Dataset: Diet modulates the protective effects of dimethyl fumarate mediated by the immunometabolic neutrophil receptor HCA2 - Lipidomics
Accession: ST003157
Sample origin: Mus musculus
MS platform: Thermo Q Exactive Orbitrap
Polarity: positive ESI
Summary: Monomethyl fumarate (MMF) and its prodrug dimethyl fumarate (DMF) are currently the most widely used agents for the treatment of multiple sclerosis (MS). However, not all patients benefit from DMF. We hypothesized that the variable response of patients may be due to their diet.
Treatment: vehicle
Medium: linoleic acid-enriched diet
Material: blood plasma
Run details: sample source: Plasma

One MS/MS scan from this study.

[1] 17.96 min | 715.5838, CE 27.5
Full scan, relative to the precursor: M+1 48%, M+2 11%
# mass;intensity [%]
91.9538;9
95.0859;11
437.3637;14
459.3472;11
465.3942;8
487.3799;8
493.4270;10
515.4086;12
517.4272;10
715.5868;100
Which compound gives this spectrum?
C43H80NaO6+; most likely C43H80O6 as [M+Na]+. No structure assigned. (p = 0.84).
Peak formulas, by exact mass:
  95.0859: C7H11+
  459.3472: C27H48NaO4+
  487.3799: C29H52NaO4+
  515.4086: C31H56NaO4+
  715.5868: C43H80NaO6+ (precursor)
